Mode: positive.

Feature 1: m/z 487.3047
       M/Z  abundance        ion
    81.069         16    C6H9+
    93.069         19    C7H9+
    95.085         44   C7H11+
   105.070         13    C8H9+
   107.085         35   C8H11+
   109.101         30   C8H13+
   119.085         19   C9H11+
   121.101         23   C9H13+
   123.116         17   C9H15+
   133.101         29  C10H13+
   135.116         24  C10H15+
   137.132         45
   147.116         28  C11H15+
   149.132         19  C11H17+
   159.116         12  C12H15+
   161.132         13  C12H17+
   163.148         24  C12H19+
   175.148         14  C13H19+
   177.163         10  C13H21+
   187.148         10  C14H19+
   191.179         37  C14H23+
   201.163         10  C15H21+
   203.179         20  C15H23+
   271.242         83  C20H31+
   272.244         16
   367.262         14 C25H35O2+
   427.284        100 C27H39O4+
   428.288         30
Annotation: Best ion formula, uncertain: C29H43O6+. Estimated probability 0.79. RT = 15.1 min

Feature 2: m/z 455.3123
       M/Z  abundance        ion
    81.070          9    C6H9+
    95.085         25   C7H11+
   109.100          9   C8H13+
   114.102         12
   123.116          7   C9H15+
   137.132         32
   453.261          5
   455.313        100 C27H44NaO4+ precursor
Annotation: Best ion formula, uncertain: C27H44NaO4+. Estimated probability 0.64. RT = 14.9 min

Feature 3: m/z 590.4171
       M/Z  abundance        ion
    81.069          8    C6H9+
    95.085         15   C7H11+
   109.100         10   C8H13+
   119.085          7   C9H11+
   121.100          7   C9H13+
   129.054         13  C6H9O3+
   133.100          7  C10H13+
   137.132          9
   156.041         10 C3H11NO4P+
   435.383        100 C28H51O3+
   436.386         33
   437.391          5
   533.254         10
   590.418         33 C31H61NO7P+ precursor
Annotation: Tentatively the lipid LPE 26:2 (C31H60NO7P, [M+H]+). Estimated probability 0.65. RT = 15.0 min

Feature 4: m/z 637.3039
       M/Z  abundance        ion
    83.049          5   C5H7O+
    91.054          2
   133.100          2
   137.132          4
   147.116         21  C11H15+
   148.121          2
   161.132          3  C12H17+
   163.015          4 C5H8O4P+
   189.163          3
   227.046          2
   239.047          9
   240.049          1
   260.992          2
   283.109          1
   295.109          4
   337.023         65
   338.027          7
   393.086         50 C15H23O8P2+
   394.090          8
   413.055          2
   469.117          9 C21H27O8P2+
   470.121          2
   525.180         25 C25H35O8P2+
   526.184          6
   581.244         33 C29H43O8P2+
   582.247         10
   583.249          2
   637.305        100 C33H51O8P2+ precursor
Annotation: Best ion formula, uncertain: C33H51O8P2+. Estimated probability 0.58. RT = 15.0 min.
Ranked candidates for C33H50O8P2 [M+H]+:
CC(C)(C)c1ccc(OP2(=O)OCC3(CO2)COP(=O)(Oc2ccc(C(C)(C)C)cc2C(C)(C)C)OC3)c(C(C)(C)C)c1, p=47%
none of these, p=53%

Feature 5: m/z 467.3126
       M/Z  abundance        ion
    81.070         10    C6H9+
    95.085         19   C7H11+
   107.085          4   C8H11+
   109.101          5   C8H13+
   114.102          9
   131.047          4 C7H8NaO+
   137.132         29
   464.318          4
   467.314        100 C28H44NaO4+ precursor
Annotation: Best ion formula, uncertain: C28H44NaO4+. Another ion of the same compound would help confirm this. Estimated probability 0.72. RT = 14.9 min

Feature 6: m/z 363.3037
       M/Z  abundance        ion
    69.069          3    C5H9+
    81.070          5    C6H9+
    93.069          4    C7H9+
    95.085          4   C7H11+
   107.085          4   C8H11+
   109.100          4   C8H13+
   111.117          3   C8H15+
   121.101          3   C9H13+
   142.077          5
   149.132          4  C11H17+
   157.100         38  C12H13+
   158.105          4
   159.116         18  C12H15+
   237.164          3  C18H21+
   251.180          4  C19H23+
   252.185          3
   253.193          4  C19H25+
   361.287          3
   363.305        100 C27H39+ precursor
Annotation: Best ion formula, uncertain: C27H39+. Estimated probability 0.83. RT = 15.0 min.
Ranked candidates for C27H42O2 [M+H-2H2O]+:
CC(C)=CCCC(C)C1CCC2C3=CC=C4CC(O)CC(O)C4(C)C3CCC21C, p=18%
CC(C)=CCCC(C)C1CCC2C(C=CC3=C(C)C(O)CC(O)C3)=CCCC21C, p=7%
CC(C)CC=CC(C)C1CCC2C3=CC=C4C(O)C(O)CCC4(C)C3CCC21C (in silico), p=3%
none of these, p=72%

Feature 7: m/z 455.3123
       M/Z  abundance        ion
    81.069         11    C6H9+
    95.085         26   C7H11+
   109.100          9   C8H13+
   114.102         14
   119.085          5   C9H11+
   123.117          6   C9H15+
   133.099          6
   137.132         32
   169.088          8
   455.314        100 C27H44NaO4+ precursor
Annotation: Best ion formula, uncertain: C27H44NaO4+. Estimated probability 0.64. RT = 14.9 min

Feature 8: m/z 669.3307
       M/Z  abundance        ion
    83.049         14   C5H7O+
    95.086          5   C7H11+
   137.132         12
   147.116          6  C11H15+
   181.026         53 C5H10O5P+
   189.030         10 C7H10O4P+
   227.047          9
   241.062          5 C11H14O4P+
   245.093         10 C11H18O4P+
   257.057          4 C11H14O5P+
   283.109         11
   313.119         26 C15H22O5P+
   314.124          5
   369.182         44 C19H30O5P+
   370.185          8
   557.208          8 C26H39O9P2+
   613.270          5 C30H47O9P2+
   669.331        100 C34H55O9P2+ precursor
Annotation: Best ion formula, uncertain: C34H55O9P2+. Estimated probability 0.57. RT = 14.8 min

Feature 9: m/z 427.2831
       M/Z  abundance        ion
    81.070         11    C6H9+
    93.069         23    C7H9+
    95.085         39   C7H11+
   105.069         16    C8H9+
   107.085         35   C8H11+
   109.101         24   C8H13+
   119.085         20   C9H11+
   121.101         23   C9H13+
   123.116         10   C9H15+
   131.085         10  C10H11+
   133.101         25  C10H13+
   135.116         15  C10H15+
   137.132         18
   145.101         14  C11H13+
   147.116         16  C11H15+
   149.132         12  C11H17+
   159.116         17  C12H15+
   161.132         12  C12H17+
   163.147         10  C12H19+
   175.147         10  C13H19+
   187.148         11  C14H19+
   191.179         14  C14H23+
   201.163         10  C15H21+
   203.179         11  C15H23+
   263.129         11 C15H19O4+
   271.241        100  C20H31+
   272.245         18
   427.284         88 C27H39O4+ precursor
Annotation: Best ion formula, uncertain: C27H39O4+. Another ion of the same compound would help confirm this. Estimated probability 0.51. RT = 15.0 min

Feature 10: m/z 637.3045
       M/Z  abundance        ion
    83.049          3   C5H7O+
    91.054          3    C7H7+
    95.084          2
   114.101          2
   137.131          5
   147.116         19  C11H15+
   148.120          2
   161.131          2
   163.015          4 C5H8O4P+
   189.164          3  C14H21+
   227.046          3 C10H12O4P+
   239.046          9 C11H12O4P+
   260.993          2
   295.109          3
   337.023         62
   338.027          8
   393.086         42 C15H23O8P2+
   394.090          9
   469.117          8 C21H27O8P2+
   470.121          2
   525.180         22 C25H35O8P2+
   526.183          6
   581.243         30 C29H43O8P2+
   582.248         11
   583.251          3
   637.306        100 C33H51O8P2+ precursor
Annotation: Best ion formula, uncertain: C33H51O8P2+. Estimated probability 0.58. RT = 15.0 min.
Ranked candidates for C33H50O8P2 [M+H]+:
CC(C)(C)c1ccc(OP2(=O)OCC3(CO2)COP(=O)(Oc2ccc(C(C)(C)C)cc2C(C)(C)C)OC3)c(C(C)(C)C)c1, p=47%
none of these, p=53%

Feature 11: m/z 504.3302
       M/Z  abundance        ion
    81.069         20    C6H9+
    93.069          8    C7H9+
    95.085         45   C7H11+
   105.069         11    C8H9+
   107.085         15   C8H11+
   109.100         16   C8H13+
   119.085          8   C9H11+
   121.101         16   C9H13+
   123.116         13   C9H15+
   133.101         16  C10H13+
   135.116         42  C10H15+
   137.132        100
   138.135         11
   147.116         36  C11H15+
   149.132          8  C11H17+
   189.163          5  C14H21+
   191.179          8  C14H23+
   243.137          6 C16H19O2+
   271.241         17  C20H31+
   303.158         14 C18H23O4+
   427.284         40 C27H39O4+
   428.286         11
   504.331         12 C29H46NO6+ precursor
Annotation: C29H46NO6+; most likely C29H42O6 as [M+NH4]+. No structure assigned. Estimated probability 0.85. RT = 14.8 min

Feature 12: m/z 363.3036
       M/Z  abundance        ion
    69.070          5    C5H9+
    95.085          7   C7H11+
   107.085          6   C8H11+
   142.078          5
   149.131          4  C11H17+
   157.101         42  C12H13+
   158.104          6
   159.117         19  C12H15+
   363.304        100 C27H39+ precursor
Annotation: Best ion formula, uncertain: C27H39+. Estimated probability 0.83. RT = 15.0 min.
Ranked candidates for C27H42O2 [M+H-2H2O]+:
CC(C)=CCCC(C)C1CCC2C3=CC=C4CC(O)CC(O)C4(C)C3CCC21C, p=18%
CC(C)=CCCC(C)C1CCC2C(C=CC3=C(C)C(O)CC(O)C3)=CCCC21C, p=7%
CC(C)CC=CC(C)C1CCC2C3=CC=C4C(O)C(O)CCC4(C)C3CCC21C (in silico), p=3%
none of these, p=72%

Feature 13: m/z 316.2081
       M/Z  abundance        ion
    79.054          4    C6H7+
    81.070          4    C6H9+
    93.070          7    C7H9+
    95.085          7   C7H11+
   107.085         15   C8H11+
   109.101          5   C8H13+
   121.101          6   C9H13+
   124.021         10  C6H6NS+
   125.028         10
   126.037          7  C6H8NS+
   138.037         29  C7H8NS+
   166.067          6 C9H12NS+
   192.084          4 C11H14NS+
   232.116         23 C14H18NS+
   233.118          4
   316.209        100 C20H30NS+ precursor
Annotation: Best ion formula, uncertain: C20H30NS+. Estimated probability 0.51. RT = 14.8 min

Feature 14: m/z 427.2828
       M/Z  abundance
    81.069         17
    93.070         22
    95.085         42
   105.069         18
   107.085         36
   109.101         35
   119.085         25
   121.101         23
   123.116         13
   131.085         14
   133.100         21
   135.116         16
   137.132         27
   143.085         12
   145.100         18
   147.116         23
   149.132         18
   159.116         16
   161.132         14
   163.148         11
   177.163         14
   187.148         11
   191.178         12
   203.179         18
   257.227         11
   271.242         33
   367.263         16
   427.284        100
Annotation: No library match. Candidate ion formulas, none certain: C27H39O4+, score 0.61. Assuming C27H39O4+: assigned ions: 367.263 C25H35O2+, 271.242 C20H31+, 257.227 C19H29+, 203.179 C15H23+, 191.178 C14H23+, 187.148 C14H19+, 177.163 C13H21+, 163.148 C12H19+, 161.132 C12H17+, 159.116 C12H15+, 149.132 C11H17+, 147.116 C11H15+, 145.100 C11H13+, 143.085 C11H11+, 135.116 C10H15+, 133.100 C10H13+, 131.085 C10H11+, 123.116 C9H15+, 121.101 C9H13+, 119.085 C9H11+, 109.101 C8H13+, 107.085 C8H11+, 105.069 C8H9+, 95.085 C7H11+, 93.070 C7H9+, 81.069 C6H9+. Precursor loses C2H4O2 to 367.263. RT = 14.8 min

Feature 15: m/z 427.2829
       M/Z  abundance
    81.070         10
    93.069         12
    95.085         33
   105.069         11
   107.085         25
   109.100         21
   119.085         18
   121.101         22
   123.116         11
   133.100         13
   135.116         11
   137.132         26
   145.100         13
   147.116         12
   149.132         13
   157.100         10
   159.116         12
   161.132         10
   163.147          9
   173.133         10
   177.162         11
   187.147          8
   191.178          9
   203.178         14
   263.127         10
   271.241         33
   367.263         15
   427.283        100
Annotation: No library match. Candidate ion formulas, none certain: C27H39O4+, score 0.69. Assuming C27H39O4+: fragments: 367.263 C25H35O2+, 271.241 C20H31+, 263.127 C15H19O4+, 203.178 C15H23+, 191.178 C14H23+, 187.147 C14H19+, 177.162 C13H21+, 173.133 C13H17+, 163.147 C12H19+, 161.132 C12H17+, 159.116 C12H15+, 157.100 C12H13+, 149.132 C11H17+, 147.116 C11H15+, 145.100 C11H13+, 135.116 C10H15+, 133.100 C10H13+, 123.116 C9H15+, 121.101 C9H13+, 119.085 C9H11+, 109.100 C8H13+, 107.085 C8H11+, 105.069 C8H9+, 95.085 C7H11+, 93.069 C7H9+, 81.070 C6H9+. Precursor loses C2H4O2 to 367.263. RT = 14.8 min

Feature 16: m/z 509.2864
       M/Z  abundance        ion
    81.069          2    C6H9+
    95.085          5   C7H11+
   137.132          8
   509.287        100 C29H42NaO6+ precursor
Annotation: Best ion formula, uncertain: C29H42NaO6+. Estimated probability 0.61. RT = 15.0 min.
Ranked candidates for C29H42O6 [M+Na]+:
Neomanoalide 24,25-diacetate, CC(=O)OCC(=CCC1OC(=O)C=C1COC(C)=O)CCC=C(C)CCC1=C(C)CCCC1(C)C, p=37%
none of these, p=63%

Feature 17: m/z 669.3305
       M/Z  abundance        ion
    83.049         19   C5H7O+
    95.085          7   C7H11+
   114.102          6
   137.132         13
   147.117          5  C11H15+
   175.016          4 C6H8O4P+
   181.026         59 C5H10O5P+
   182.029          4
   189.030         13 C7H10O4P+
   227.046         10 C10H12O4P+
   241.062          5 C11H14O4P+
   245.093         12 C11H18O4P+
   257.058          4
   283.109         17 C14H20O4P+
   313.120         35
   314.124          4
   369.183         53 C19H30O5P+
   370.186         10
   557.209          9 C26H39O9P2+
   613.271          8 C30H47O9P2+
   669.333        100 C34H55O9P2+ precursor
Annotation: Best ion formula, uncertain: C34H55O9P2+. Estimated probability 0.57. RT = 14.8 min

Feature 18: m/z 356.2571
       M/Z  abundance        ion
    81.070         13    C6H9+
    95.085         19   C7H11+
   106.065          6   C7H8N+
   107.086          8   C8H11+
   114.102         15
   123.116         11   C9H15+
   137.132         15
   354.278          9
   356.258        100 C23H34NO2+ precursor
Annotation: C23H34NO2+; most likely C23H33NO2 as [M+H]+. No structure assigned. Estimated probability 0.80. RT = 14.8 min

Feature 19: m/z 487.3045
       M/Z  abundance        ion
    81.070         20    C6H9+
    91.053         10    C7H7+
    93.070         20    C7H9+
    95.085         45   C7H11+
   105.069         19    C8H9+
   107.085         39   C8H11+
   109.101         33   C8H13+
   119.085         22   C9H11+
   121.101         35   C9H13+
   123.116         20   C9H15+
   131.085         11  C10H11+
   133.101         33  C10H13+
   135.116         30  C10H15+
   137.132         45
   145.101         13  C11H13+
   147.116         38  C11H15+
   149.132         21  C11H17+
   159.117         16  C12H15+
   161.132         17  C12H17+
   163.148         22  C12H19+
   173.132         13  C13H17+
   175.148         15  C13H19+
   191.179         39  C14H23+
   203.179         19  C15H23+
   271.242         87  C20H31+
   272.246         17
   427.285        100 C27H39O4+
   428.288         27
Annotation: Best ion formula, uncertain: C29H43O6+. Estimated probability 0.79. RT = 15.1 min

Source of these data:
Species: Dictyonella (sponge)
Setting: Solomon Islands
Method: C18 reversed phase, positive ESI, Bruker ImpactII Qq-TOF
Extract: dichloromethane-methanol (1:1)
Material: frozen sponge tissue
Study: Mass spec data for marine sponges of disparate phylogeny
